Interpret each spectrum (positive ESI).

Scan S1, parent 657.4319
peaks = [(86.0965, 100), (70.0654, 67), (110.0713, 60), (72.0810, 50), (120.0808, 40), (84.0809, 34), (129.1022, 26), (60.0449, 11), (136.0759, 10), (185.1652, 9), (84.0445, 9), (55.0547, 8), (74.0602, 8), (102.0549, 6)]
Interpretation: Fragments with one fitting formula: 136.0759 C8H10NO+, 129.1022 C6H13N2O+, 120.0808 C8H10N+, 110.0713 C5H8N3+, 102.0549 C4H8NO2+, 86.0965 C5H12N+, 84.0809 C5H10N+, 84.0445 C4H6NO+, 74.0602 C3H8NO+, 72.0810 C4H10N+, 70.0654 C4H8N+, 60.0449 C2H6NO+, 55.0547 C4H7+. Often a marker: 120.0808 (phenylalanine immonium), 110.0713 (histidine immonium), 86.0965 (leucine or isoleucine immonium); isomers are possible. RT 4.5 min.

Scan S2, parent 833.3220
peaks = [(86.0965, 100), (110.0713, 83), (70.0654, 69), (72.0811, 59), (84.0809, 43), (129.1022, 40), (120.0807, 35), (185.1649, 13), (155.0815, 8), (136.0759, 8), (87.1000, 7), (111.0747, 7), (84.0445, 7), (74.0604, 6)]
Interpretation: Fragments with one fitting formula: 155.0815 C7H11N2O2+, 136.0759 C8H10NO+, 129.1022 C6H13N2O+, 120.0807 C8H10N+, 110.0713 C5H8N3+, 86.0965 C5H12N+, 84.0809 C5H10N+, 84.0445 C4H6NO+, 74.0604 C3H8NO+, 72.0811 C4H10N+, 70.0654 C4H8N+. Often a marker: 120.0807 (phenylalanine immonium), 110.0713 (histidine immonium), 86.0965 (leucine or isoleucine immonium); isomers are possible. RT 4.5 min.

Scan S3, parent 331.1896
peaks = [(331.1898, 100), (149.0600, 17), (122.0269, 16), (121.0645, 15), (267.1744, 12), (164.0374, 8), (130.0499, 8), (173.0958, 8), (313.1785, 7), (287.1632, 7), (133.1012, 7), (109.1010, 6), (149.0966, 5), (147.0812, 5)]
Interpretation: Likely formula C20H26O4 ([M+H]+, ion C20H27O4+). RT 4.4 min.
Ranked candidates for C20H26O4 [M+H]+: CC12CCC(=O)C=C1CCC1C2C(=O)CC2(C)C(C(=O)O)CCC12 (in silico) 17% | CC12C=CC(=O)CC1=CCC1C2CCC2(C)C1CCC2(O)C(=O)O 4% | not listed 79%
Assigned peaks: 109.1010: C8H13+ | 121.0645: C8H9O+ | 133.1012: C10H13+ loss of C10H14O4 | 147.0812: C10H11O+ loss of C10H16O3 | 149.0600: C9H9O2+ loss of C11H18O2 | 149.0966: C10H13O+ loss of C10H14O3 | 173.0958: C12H13O+ loss of C8H14O3 | 267.1744: C19H23O+ loss of CH2O2 + H2O | 287.1632: C18H23O3+ loss of C2H4O | 331.1898: C20H27O4+ (precursor)

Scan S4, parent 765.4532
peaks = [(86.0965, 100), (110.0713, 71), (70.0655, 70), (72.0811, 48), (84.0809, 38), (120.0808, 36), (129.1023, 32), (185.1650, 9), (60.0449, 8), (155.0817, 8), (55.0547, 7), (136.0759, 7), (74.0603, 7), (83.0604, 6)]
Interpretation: Fragments with one fitting formula: 155.0817 C7H11N2O2+, 136.0759 C8H10NO+, 129.1023 C6H13N2O+, 120.0808 C8H10N+, 110.0713 C5H8N3+, 86.0965 C5H12N+, 84.0809 C5H10N+, 83.0604 C4H7N2+, 74.0603 C3H8NO+, 72.0811 C4H10N+, 70.0655 C4H8N+, 60.0449 C2H6NO+, 55.0547 C4H7+. Often a marker: 120.0808 (phenylalanine immonium), 110.0713 (histidine immonium), 86.0965 (leucine or isoleucine immonium); isomers are possible. RT 4.4 min.

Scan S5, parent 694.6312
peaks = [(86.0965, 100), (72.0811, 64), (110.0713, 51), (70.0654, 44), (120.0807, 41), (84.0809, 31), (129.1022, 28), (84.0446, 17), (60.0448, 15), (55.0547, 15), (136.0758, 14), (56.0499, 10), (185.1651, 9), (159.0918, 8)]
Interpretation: Fragments with one fitting formula: 159.0918 C10H11N2+, 136.0758 C8H10NO+, 129.1022 C6H13N2O+, 120.0807 C8H10N+, 110.0713 C5H8N3+, 86.0965 C5H12N+, 84.0809 C5H10N+, 84.0446 C4H6NO+, 72.0811 C4H10N+, 70.0654 C4H8N+, 60.0448 C2H6NO+, 56.0499 C3H6N+, 55.0547 C4H7+. Often a marker: 120.0807 (phenylalanine immonium), 110.0713 (histidine immonium), 86.0965 (leucine or isoleucine immonium); isomers are possible. RT 4.6 min.

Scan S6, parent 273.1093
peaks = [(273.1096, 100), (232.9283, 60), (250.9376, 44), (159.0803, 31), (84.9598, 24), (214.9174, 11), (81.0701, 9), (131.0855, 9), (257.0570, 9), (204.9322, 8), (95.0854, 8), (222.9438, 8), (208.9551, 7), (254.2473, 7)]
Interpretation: Likely inorganic or metal-containing ion. A better scan would help confirm this. RT 4.1 min.

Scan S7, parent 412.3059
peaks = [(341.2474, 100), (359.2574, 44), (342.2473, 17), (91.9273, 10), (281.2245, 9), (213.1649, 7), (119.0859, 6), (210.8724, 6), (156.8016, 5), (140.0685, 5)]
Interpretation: Likely Norcholic acid, CC(CC(=O)O)C1CCC2C3C(O)CC4CC(O)CCC4(C)C3CC(O)C12C or a close isomer (C23H38O5, [M+NH4]+). A better scan would help confirm this. RT 4.6 min.
Ranked candidates for C23H38O5 [M+NH4]+: Norcholic acid, CC(CC(=O)O)C1CCC2C3C(O)CC4CC(O)CCC4(C)C3CC(O)C12C 48% | CC(CCC(=O)O)C1CCC2C1C(O)CC1C2C(O)CC2CC(O)CCC21C 7% | CC(CCC(=O)O)C1CCC2C3C(O)CC4CC(O)CCC4C3CC(O)C12C 5% | Noravicholic acid, CC(CC(=O)O)C1C(O)CC2C3C(O)CC4CC(O)CCC4(C)C3CCC21C 4% | CC(CCC(=O)O)C1C(O)CC2C1CCC1C2C(O)CC2CC(O)CCC21C 4% | not listed 32%
Assigned peaks: 119.0859: C9H11+ | 341.2474: C23H33O2+ loss of H9NO3 | 359.2574: C23H35O3+ loss of 2 H2O + NH3

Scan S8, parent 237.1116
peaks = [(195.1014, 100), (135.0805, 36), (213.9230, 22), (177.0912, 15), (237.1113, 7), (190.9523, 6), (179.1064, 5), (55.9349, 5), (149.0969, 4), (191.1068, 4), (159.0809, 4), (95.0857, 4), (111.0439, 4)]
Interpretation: Likely formula C13H16O4 ([M+H]+, ion C13H17O4+). RT 4.1 min.
Assigned peaks: 95.0857: C7H11+ loss of C6H6O4 | 111.0439: C6H7O2+ loss of C7H10O2 | 135.0805: C9H11O+ loss of C4H6O3 | 149.0969: C10H13O+ loss of C3H4O3 | 159.0809: C11H11O+ loss of C2H6O3 | 177.0912: C11H13O2+ loss of C2H4O2 | 179.1064: C11H15O2+ loss of C2H2O2 | 191.1068: C12H15O2+ loss of CH2O2 | 195.1014: C11H15O3+ loss of C2H2O | 237.1113: C13H17O4+ (precursor)

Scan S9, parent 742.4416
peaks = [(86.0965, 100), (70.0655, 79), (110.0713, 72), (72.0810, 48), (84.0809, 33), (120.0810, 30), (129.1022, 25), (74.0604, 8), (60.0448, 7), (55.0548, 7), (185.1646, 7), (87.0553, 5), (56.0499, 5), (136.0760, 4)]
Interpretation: Fragments with one fitting formula: 129.1022 C6H13N2O+, 120.0810 C8H10N+, 110.0713 C5H8N3+, 87.0553 C3H7N2O+, 86.0965 C5H12N+, 84.0809 C5H10N+, 74.0604 C3H8NO+, 72.0810 C4H10N+, 70.0655 C4H8N+, 60.0448 C2H6NO+, 55.0548 C4H7+. Often a marker: 120.0810 (phenylalanine immonium), 110.0713 (histidine immonium), 86.0965 (leucine or isoleucine immonium); isomers are possible. Tentative formulas, best first: C44H60N3O7+ 0.08. RT 4.4 min.

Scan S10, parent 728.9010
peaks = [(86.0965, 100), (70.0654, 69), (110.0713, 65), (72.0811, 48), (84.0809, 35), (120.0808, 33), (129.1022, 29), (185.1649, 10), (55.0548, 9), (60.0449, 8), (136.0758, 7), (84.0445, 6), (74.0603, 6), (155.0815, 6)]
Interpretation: Fragments with one fitting formula: 155.0815 C7H11N2O2+, 136.0758 C8H10NO+, 129.1022 C6H13N2O+, 120.0808 C8H10N+, 110.0713 C5H8N3+, 86.0965 C5H12N+, 84.0809 C5H10N+, 84.0445 C4H6NO+, 74.0603 C3H8NO+, 72.0811 C4H10N+, 70.0654 C4H8N+, 60.0449 C2H6NO+, 55.0548 C4H7+. Often a marker: 120.0808 (phenylalanine immonium), 110.0713 (histidine immonium), 86.0965 (leucine or isoleucine immonium); isomers are possible. RT 4.4 min.

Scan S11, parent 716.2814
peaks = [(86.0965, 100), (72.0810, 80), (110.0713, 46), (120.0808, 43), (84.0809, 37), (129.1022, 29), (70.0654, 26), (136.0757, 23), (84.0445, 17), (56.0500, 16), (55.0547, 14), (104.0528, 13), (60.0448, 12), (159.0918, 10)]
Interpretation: Fragments with one fitting formula: 159.0918 C10H11N2+, 136.0757 C8H10NO+, 129.1022 C6H13N2O+, 120.0808 C8H10N+, 110.0713 C5H8N3+, 86.0965 C5H12N+, 84.0809 C5H10N+, 84.0445 C4H6NO+, 72.0810 C4H10N+, 70.0654 C4H8N+, 60.0448 C2H6NO+, 56.0500 C3H6N+, 55.0547 C4H7+. Often a marker: 136.0757 (tyrosine immonium), 120.0808 (phenylalanine immonium), 110.0713 (histidine immonium); isomers are possible. Tentative formulas, best first: C38H42N3O11+ 0.16. RT 4.6 min.

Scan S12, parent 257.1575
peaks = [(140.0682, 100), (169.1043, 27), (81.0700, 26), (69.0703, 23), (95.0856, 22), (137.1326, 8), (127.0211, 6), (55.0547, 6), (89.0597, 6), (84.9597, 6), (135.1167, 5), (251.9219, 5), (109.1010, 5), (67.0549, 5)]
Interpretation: Best ion formula, uncertain: C14H25O2S+. A better scan would help confirm this. RT 4.5 min.

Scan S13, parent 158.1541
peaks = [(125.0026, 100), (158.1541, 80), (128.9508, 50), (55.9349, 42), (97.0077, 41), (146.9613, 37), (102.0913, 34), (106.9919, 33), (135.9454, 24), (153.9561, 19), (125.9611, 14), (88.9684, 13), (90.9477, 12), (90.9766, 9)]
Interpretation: Best ion formula, uncertain: C9H20NO+. A better scan would help confirm this. Some main peaks are unassigned, so the spectrum may be mixed. RT 4.5 min.

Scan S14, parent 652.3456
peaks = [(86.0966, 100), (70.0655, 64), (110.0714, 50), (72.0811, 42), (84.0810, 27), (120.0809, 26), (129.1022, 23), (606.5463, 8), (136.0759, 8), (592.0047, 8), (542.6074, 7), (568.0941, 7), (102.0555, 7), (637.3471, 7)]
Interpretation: Fragments with one fitting formula: 136.0759 C8H10NO+, 129.1022 C6H13N2O+, 120.0809 C8H10N+, 110.0714 C5H8N3+, 102.0555 C4H8NO2+, 86.0966 C5H12N+, 84.0810 C5H10N+, 72.0811 C4H10N+, 70.0655 C4H8N+. Often a marker: 120.0809 (phenylalanine immonium), 110.0714 (histidine immonium), 86.0966 (leucine or isoleucine immonium); isomers are possible. RT 4.6 min.

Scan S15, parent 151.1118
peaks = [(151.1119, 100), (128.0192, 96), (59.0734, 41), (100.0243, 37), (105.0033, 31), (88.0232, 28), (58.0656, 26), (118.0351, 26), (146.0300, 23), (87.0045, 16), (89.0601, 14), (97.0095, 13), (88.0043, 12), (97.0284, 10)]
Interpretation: Best ion formula, uncertain: C10H15O+. The call may need more than this one scan. Some main peaks are unassigned, so the spectrum may be mixed. RT 4.6 min.

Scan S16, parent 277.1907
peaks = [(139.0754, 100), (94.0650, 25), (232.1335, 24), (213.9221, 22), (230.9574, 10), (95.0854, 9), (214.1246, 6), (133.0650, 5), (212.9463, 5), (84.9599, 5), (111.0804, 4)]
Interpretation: Precursor loses C2H7N to 232.1335. Tentative formulas, best first: C16H25N2O2+ 0.73. Top candidate: [M+H]+ of C16H24N2O2. Assuming C16H25N2O2+: main product ions: 232.1335 C14H18NO2+, 139.0754 C8H11O2+, 133.0650 C9H9O+, 111.0804 C7H11O+, 95.0854 C7H11+, 94.0650 C6H8N+. RT 4.2 min.

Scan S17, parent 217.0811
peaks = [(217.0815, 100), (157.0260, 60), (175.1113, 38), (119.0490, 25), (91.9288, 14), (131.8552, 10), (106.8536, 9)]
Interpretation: Best ion formula, uncertain: C8H13N2O5+. Possibly formed in the source. RT 4.0 min.

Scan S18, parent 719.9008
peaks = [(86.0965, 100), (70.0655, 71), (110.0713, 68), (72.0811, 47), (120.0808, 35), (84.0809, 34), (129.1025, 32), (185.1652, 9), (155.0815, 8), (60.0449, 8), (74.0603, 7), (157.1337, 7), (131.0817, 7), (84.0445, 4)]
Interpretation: Fragments with one fitting formula: 157.1337 C8H17N2O+, 155.0815 C7H11N2O2+, 131.0817 C5H11N2O2+, 129.1025 C6H13N2O+, 120.0808 C8H10N+, 110.0713 C5H8N3+, 86.0965 C5H12N+, 84.0809 C5H10N+, 74.0603 C3H8NO+, 72.0811 C4H10N+, 70.0655 C4H8N+, 60.0449 C2H6NO+. Often a marker: 120.0808 (phenylalanine immonium), 110.0713 (histidine immonium), 86.0965 (leucine or isoleucine immonium); isomers are possible. RT 4.5 min.

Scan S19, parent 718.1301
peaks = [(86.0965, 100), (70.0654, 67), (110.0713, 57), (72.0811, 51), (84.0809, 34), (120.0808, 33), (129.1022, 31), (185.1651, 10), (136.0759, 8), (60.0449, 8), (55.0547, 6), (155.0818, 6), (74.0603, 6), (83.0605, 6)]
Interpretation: Fragments with one fitting formula: 155.0818 C7H11N2O2+, 136.0759 C8H10NO+, 129.1022 C6H13N2O+, 120.0808 C8H10N+, 110.0713 C5H8N3+, 86.0965 C5H12N+, 84.0809 C5H10N+, 83.0605 C4H7N2+, 74.0603 C3H8NO+, 72.0811 C4H10N+, 70.0654 C4H8N+, 60.0449 C2H6NO+, 55.0547 C4H7+. Often a marker: 120.0808 (phenylalanine immonium), 110.0713 (histidine immonium), 86.0965 (leucine or isoleucine immonium); isomers are possible. RT 4.4 min.

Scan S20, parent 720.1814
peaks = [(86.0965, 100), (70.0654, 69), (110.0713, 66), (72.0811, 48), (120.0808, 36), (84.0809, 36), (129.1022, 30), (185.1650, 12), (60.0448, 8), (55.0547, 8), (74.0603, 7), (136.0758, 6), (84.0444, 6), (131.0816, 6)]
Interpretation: Fragments with one fitting formula: 136.0758 C8H10NO+, 131.0816 C5H11N2O2+, 129.1022 C6H13N2O+, 120.0808 C8H10N+, 110.0713 C5H8N3+, 86.0965 C5H12N+, 84.0809 C5H10N+, 84.0444 C4H6NO+, 74.0603 C3H8NO+, 72.0811 C4H10N+, 70.0654 C4H8N+, 60.0448 C2H6NO+, 55.0547 C4H7+. Often a marker: 120.0808 (phenylalanine immonium), 110.0713 (histidine immonium), 86.0965 (leucine or isoleucine immonium); isomers are possible. Tentative formulas, best first: C38H30N3O12+ 0.12. RT 4.4 min.

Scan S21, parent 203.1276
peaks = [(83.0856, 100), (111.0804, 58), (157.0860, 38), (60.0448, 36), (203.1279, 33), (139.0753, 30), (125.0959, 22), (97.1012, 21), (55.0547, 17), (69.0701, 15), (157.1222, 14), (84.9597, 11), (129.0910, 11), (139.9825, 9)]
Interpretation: Tentatively Sebacic acid, O=C(O)CCCCCCCCC(=O)O or a related isomer (C10H18O4, [M+H]+). RT 4.1 min.
Ranked candidates for C10H18O4 [M+H]+: COC(=O)CCCCCCCC(=O)O 30% | Sebacic acid, O=C(O)CCCCCCCCC(=O)O 25% | not listed 45%
Assigned peaks: 55.0547: C4H7+ loss of C6H12O4 | 69.0701: C5H9+ loss of C5H10O4 | 83.0856: C6H11+ loss of C4H8O4 | 97.1012: C7H13+ loss of C3H6O4 | 111.0804: C7H11O+ loss of C3H8O3 | 125.0959: C8H13O+ loss of C2H6O3 | 129.0910: C7H13O2+ loss of C3H6O2 | 139.0753: C8H11O2+ loss of C2H8O2 | 157.0860: C8H13O3+ loss of C2H6O | 157.1222: C9H17O2+ loss of CH2O2 | 203.1279: C10H19O4+ (precursor)

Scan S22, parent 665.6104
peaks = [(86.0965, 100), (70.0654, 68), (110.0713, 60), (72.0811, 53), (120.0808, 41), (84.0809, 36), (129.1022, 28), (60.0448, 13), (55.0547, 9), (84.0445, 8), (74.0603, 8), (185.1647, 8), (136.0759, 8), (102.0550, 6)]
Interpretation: Fragments with one fitting formula: 136.0759 C8H10NO+, 129.1022 C6H13N2O+, 120.0808 C8H10N+, 110.0713 C5H8N3+, 102.0550 C4H8NO2+, 86.0965 C5H12N+, 84.0809 C5H10N+, 84.0445 C4H6NO+, 74.0603 C3H8NO+, 72.0811 C4H10N+, 70.0654 C4H8N+, 60.0448 C2H6NO+, 55.0547 C4H7+. Often a marker: 120.0808 (phenylalanine immonium), 110.0713 (histidine immonium), 86.0965 (leucine or isoleucine immonium); isomers are possible. RT 4.4 min.

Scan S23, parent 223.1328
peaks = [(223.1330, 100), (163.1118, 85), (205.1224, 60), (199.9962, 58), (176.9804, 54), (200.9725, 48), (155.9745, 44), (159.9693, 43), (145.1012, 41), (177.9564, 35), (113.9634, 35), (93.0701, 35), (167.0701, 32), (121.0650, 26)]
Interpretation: Likely formula C13H18O3 ([M+H]+, ion C13H19O3+). RT 4.1 min.
Assigned peaks: 93.0701: C7H9+ loss of C6H10O3 | 121.0650: C8H9O+ loss of C5H10O2 | 145.1012: C11H13+ loss of C2H6O3 | 163.1118: C11H15O+ loss of C2H4O2 | 167.0701: C9H11O3+ loss of C4H8 | 205.1224: C13H17O2+ loss of H2O | 223.1330: C13H19O3+ (precursor)

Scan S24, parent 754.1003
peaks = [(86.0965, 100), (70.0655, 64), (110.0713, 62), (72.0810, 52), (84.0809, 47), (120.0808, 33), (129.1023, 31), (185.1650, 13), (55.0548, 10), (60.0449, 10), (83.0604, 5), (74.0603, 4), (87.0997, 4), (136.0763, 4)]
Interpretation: Fragments with one fitting formula: 129.1023 C6H13N2O+, 120.0808 C8H10N+, 110.0713 C5H8N3+, 86.0965 C5H12N+, 84.0809 C5H10N+, 72.0810 C4H10N+, 70.0655 C4H8N+, 60.0449 C2H6NO+, 55.0548 C4H7+. Often a marker: 120.0808 (phenylalanine immonium), 110.0713 (histidine immonium), 86.0965 (leucine or isoleucine immonium); isomers are possible. RT 4.5 min.

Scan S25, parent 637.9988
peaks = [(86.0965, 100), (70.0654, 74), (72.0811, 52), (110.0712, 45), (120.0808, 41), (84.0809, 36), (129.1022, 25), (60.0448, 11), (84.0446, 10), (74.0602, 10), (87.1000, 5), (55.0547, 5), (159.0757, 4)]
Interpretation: Fragments with one fitting formula: 129.1022 C6H13N2O+, 120.0808 C8H10N+, 110.0712 C5H8N3+, 86.0965 C5H12N+, 84.0809 C5H10N+, 84.0446 C4H6NO+, 74.0602 C3H8NO+, 72.0811 C4H10N+, 70.0654 C4H8N+, 60.0448 C2H6NO+. Often a marker: 120.0808 (phenylalanine immonium), 110.0712 (histidine immonium), 86.0965 (leucine or isoleucine immonium); isomers are possible. RT 4.5 min.

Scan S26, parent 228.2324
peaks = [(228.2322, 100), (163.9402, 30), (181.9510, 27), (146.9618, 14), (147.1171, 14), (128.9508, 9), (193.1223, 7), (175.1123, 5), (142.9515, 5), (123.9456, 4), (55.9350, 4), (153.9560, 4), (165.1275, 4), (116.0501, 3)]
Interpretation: Likely inorganic or metal-containing ion. RT 4.3 min.

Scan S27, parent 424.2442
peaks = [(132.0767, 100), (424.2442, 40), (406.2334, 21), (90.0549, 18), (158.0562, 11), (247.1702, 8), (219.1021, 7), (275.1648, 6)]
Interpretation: Best ion formula, uncertain: C21H34N3O6+. Likely class: Carboxylic acids and derivatives. RT 4.0 min.
Assigned peaks: 90.0549: C3H8NO2+ | 132.0767: C4H10N3O2+ | 158.0562: C5H8N3O3+ | 219.1021: C13H15O3+ | 247.1702: C16H23O2+ loss of C5H11N3O4 | 275.1648: C17H23O3+ loss of C4H11N3O3 | 406.2334: C21H32N3O5+ loss of H2O | 424.2442: C21H34N3O6+ (precursor)

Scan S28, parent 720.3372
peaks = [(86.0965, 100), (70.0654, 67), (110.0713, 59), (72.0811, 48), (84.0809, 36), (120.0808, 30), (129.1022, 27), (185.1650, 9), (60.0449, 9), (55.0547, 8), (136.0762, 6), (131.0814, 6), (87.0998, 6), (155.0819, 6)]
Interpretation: Fragments with one fitting formula: 155.0819 C7H11N2O2+, 136.0762 C8H10NO+, 131.0814 C5H11N2O2+, 129.1022 C6H13N2O+, 120.0808 C8H10N+, 110.0713 C5H8N3+, 86.0965 C5H12N+, 84.0809 C5H10N+, 72.0811 C4H10N+, 70.0654 C4H8N+, 60.0449 C2H6NO+, 55.0547 C4H7+. Often a marker: 120.0808 (phenylalanine immonium), 110.0713 (histidine immonium), 86.0965 (leucine or isoleucine immonium); isomers are possible. RT 4.4 min.

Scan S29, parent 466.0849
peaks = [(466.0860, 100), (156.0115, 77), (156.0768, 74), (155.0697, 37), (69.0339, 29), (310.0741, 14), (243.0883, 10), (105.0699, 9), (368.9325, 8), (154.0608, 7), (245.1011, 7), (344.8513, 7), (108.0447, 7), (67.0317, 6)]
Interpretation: [M+H]+ of C18H19N5O6S2, probably COc1cc(NS(=O)(=O)c2ccc(NS(=O)(=O)c3ccc(N)cc3)cc2)nc(OC)n1. Likely class: Benzene and substituted derivatives. RT 4.3 min.
Ranked candidates for C18H19N5O6S2 [M+H]+: COc1cc(NS(=O)(=O)c2ccc(NS(=O)(=O)c3ccc(N)cc3)cc2)nc(OC)n1 73% | not listed 27%
Assigned peaks: 69.0339: C4H5O+ | 105.0699: C8H9+ | 108.0447: C6H6NO+ | 154.0608: C6H8N3O2+ (*Nc1cc(OC)nc(OC)n1) | 155.0697: C8H11O3+ | 156.0115: C6H6NO2S+ (*S(=O)(=O)c1ccc(N)cc1) | 156.0768: C6H10N3O2+ (*Nc1cc(OC)nc(OC)n1) | 243.0883: C12H11N4O2+ | 310.0741: C14H16NO5S+ loss of C4H4N4OS | 466.0860: C18H20N5O6S2+ (precursor)
